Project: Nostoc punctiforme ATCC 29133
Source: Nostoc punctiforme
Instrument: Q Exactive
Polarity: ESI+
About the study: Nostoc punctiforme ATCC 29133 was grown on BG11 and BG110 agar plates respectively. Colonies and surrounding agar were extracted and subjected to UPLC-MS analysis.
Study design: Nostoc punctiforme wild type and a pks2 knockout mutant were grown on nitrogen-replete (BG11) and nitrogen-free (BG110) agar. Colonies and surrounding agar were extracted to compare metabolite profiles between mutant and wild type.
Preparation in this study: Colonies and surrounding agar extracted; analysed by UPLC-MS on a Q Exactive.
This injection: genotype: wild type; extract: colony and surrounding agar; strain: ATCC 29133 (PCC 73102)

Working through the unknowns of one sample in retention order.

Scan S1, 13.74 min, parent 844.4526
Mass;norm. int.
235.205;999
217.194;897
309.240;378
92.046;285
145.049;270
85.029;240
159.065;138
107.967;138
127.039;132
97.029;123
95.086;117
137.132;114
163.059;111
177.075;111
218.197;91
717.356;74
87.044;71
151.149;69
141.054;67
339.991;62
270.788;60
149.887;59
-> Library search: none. Formula: undetermined. Fragments with one fitting formula: 151.149 C11H19+, 97.029 C5H5O2+, 95.086 C7H11+, 87.044 C4H7O2+, 85.029 C4H5O2+.

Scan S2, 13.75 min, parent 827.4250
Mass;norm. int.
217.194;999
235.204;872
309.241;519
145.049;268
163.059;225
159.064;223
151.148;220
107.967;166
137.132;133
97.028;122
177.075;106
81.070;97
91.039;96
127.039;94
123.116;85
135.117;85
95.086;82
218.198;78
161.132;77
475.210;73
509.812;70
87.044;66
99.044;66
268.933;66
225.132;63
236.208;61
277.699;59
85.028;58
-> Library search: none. Formula: undetermined. Fragments with one fitting formula: 135.117 C10H15+, 99.044 C5H7O2+, 95.086 C7H11+, 91.039 C3H7O3+, 87.044 C4H7O2+, 85.028 C4H5O2+, 81.070 C6H9+.

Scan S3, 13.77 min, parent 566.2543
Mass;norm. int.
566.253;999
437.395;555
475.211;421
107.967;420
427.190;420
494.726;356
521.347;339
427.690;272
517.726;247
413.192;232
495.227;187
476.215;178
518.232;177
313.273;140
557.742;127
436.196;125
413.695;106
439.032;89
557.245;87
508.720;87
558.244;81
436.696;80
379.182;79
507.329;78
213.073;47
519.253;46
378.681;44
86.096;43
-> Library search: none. Formula: undetermined. Fragments with one fitting formula: 86.096 C5H12N+.

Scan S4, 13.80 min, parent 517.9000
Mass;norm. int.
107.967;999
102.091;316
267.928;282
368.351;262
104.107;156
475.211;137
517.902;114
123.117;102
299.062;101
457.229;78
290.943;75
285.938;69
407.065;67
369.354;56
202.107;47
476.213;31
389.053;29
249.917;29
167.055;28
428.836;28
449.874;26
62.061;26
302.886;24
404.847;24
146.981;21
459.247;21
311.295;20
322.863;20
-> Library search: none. Formula: undetermined. Fragments with one fitting formula: 123.117 C9H15+, 104.107 C5H14NO+.

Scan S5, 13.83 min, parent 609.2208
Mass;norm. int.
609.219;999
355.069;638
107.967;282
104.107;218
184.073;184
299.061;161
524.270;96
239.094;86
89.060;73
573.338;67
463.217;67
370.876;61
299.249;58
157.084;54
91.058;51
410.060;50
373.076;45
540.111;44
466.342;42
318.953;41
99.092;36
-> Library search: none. Formula: undetermined. Fragments with one fitting formula: 104.107 C5H14NO+, 99.092 C5H11N2+, 89.060 C4H9O2+.

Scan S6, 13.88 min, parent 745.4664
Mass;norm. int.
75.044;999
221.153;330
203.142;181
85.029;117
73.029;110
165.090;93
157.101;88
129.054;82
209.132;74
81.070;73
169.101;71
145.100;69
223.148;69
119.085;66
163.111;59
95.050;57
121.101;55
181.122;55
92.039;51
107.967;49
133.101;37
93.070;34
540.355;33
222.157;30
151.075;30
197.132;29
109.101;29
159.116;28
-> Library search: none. Formula: undetermined. Fragments with one fitting formula: 121.101 C9H13+, 119.085 C9H11+, 95.050 C6H7O+, 85.029 C4H5O2+, 81.070 C6H9+, 75.044 C3H7O2+, 73.029 C3H5O2+.

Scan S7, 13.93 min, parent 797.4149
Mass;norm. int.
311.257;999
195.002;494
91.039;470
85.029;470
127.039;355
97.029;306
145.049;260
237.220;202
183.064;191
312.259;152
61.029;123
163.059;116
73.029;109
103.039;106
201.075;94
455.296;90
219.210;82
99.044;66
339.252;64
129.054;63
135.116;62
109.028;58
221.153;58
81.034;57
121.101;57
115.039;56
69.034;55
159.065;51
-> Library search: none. Formula: undetermined. Fragments with one fitting formula: 135.116 C10H15+, 121.101 C9H13+, 115.039 C5H7O3+, 103.039 C4H7O3+, 97.029 C5H5O2+, 91.039 C3H7O3+, 85.029 C4H5O2+, 81.034 C5H5O+, 73.029 C3H5O2+, 69.034 C4H5O+, 61.029 C2H5O2+.

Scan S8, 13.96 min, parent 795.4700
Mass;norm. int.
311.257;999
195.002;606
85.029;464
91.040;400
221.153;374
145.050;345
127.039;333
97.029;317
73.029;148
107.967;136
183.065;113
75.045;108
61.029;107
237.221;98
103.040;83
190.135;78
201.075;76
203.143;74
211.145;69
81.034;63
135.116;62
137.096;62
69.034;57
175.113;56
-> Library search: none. Formula: undetermined. Fragments with one fitting formula: 103.040 C4H7O3+, 97.029 C5H5O2+, 91.040 C3H7O3+, 85.029 C4H5O2+, 81.034 C5H5O+, 75.045 C3H7O2+, 73.029 C3H5O2+, 69.034 C4H5O+, 61.029 C2H5O2+.

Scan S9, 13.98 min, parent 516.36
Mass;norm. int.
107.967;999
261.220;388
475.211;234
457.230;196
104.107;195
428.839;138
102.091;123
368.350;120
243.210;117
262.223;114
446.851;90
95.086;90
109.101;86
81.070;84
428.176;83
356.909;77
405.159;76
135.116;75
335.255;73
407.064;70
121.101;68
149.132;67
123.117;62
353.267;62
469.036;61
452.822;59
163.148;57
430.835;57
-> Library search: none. Formula: undetermined. Fragments with one fitting formula: 123.117 C9H15+, 121.101 C9H13+, 109.101 C8H13+, 104.107 C5H14NO+, 102.091 C5H12NO+, 95.086 C7H11+, 81.070 C6H9+.

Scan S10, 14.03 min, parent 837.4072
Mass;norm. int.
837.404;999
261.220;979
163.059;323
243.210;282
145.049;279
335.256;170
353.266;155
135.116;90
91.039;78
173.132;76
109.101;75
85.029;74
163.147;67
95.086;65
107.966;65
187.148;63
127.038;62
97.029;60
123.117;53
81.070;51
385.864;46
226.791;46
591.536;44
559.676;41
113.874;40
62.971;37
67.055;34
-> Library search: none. Formula: undetermined. Fragments with one fitting formula: 123.117 C9H15+, 109.101 C8H13+, 97.029 C5H5O2+, 95.086 C7H11+, 91.039 C3H7O3+, 85.029 C4H5O2+, 81.070 C6H9+.

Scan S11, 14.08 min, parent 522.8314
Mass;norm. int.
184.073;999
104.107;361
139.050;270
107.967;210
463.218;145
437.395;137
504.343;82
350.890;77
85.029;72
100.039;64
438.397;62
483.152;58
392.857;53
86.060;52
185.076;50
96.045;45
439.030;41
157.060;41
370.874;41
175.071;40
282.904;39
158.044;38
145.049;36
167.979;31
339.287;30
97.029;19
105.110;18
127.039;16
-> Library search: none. Formula: undetermined. Fragments with one fitting formula: 104.107 C5H14NO+, 100.039 C4H6NO2+, 86.060 C4H8NO+, 85.029 C4H5O2+.

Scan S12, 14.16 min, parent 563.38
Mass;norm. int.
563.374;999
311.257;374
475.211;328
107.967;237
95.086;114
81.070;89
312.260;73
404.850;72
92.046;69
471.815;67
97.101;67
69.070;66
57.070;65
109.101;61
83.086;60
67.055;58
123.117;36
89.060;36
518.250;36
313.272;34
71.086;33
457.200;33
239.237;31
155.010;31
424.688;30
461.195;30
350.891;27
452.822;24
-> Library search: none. Formula: undetermined. Fragments with one fitting formula: 123.117 C9H15+, 109.101 C8H13+, 97.101 C7H13+, 95.086 C7H11+, 89.060 C4H9O2+, 83.086 C6H11+, 81.070 C6H9+, 71.086 C5H11+, 69.070 C5H9+, 67.055 C5H7+, 57.070 C4H9+.

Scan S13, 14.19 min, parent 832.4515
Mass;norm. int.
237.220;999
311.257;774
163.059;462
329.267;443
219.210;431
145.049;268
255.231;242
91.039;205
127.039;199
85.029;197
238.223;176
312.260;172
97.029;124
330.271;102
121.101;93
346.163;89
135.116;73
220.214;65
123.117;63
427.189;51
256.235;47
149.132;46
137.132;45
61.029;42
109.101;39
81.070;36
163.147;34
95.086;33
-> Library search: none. Formula: undetermined. Fragments with one fitting formula: 135.116 C10H15+, 123.117 C9H15+, 121.101 C9H13+, 97.029 C5H5O2+, 91.039 C3H7O3+, 85.029 C4H5O2+.

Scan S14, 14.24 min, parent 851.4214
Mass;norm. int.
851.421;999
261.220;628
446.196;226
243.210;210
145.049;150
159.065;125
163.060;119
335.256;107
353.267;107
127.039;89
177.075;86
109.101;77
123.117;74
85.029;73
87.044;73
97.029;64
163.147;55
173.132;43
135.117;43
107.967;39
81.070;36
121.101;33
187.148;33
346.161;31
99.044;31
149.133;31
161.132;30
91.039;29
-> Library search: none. Formula: undetermined. Fragments with one fitting formula: 135.117 C10H15+, 123.117 C9H15+, 121.101 C9H13+, 109.101 C8H13+, 97.029 C5H5O2+, 87.044 C4H7O2+, 85.029 C4H5O2+, 81.070 C6H9+.

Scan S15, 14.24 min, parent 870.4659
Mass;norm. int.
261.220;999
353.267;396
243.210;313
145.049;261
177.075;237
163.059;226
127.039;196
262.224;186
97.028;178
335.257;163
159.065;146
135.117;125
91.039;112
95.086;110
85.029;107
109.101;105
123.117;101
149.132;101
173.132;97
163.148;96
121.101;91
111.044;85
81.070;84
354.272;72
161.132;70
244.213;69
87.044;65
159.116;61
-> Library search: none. Formula: undetermined. Fragments with one fitting formula: 135.117 C10H15+, 123.117 C9H15+, 121.101 C9H13+, 109.101 C8H13+, 95.086 C7H11+, 91.039 C3H7O3+, 87.044 C4H7O2+, 85.029 C4H5O2+, 81.070 C6H9+.
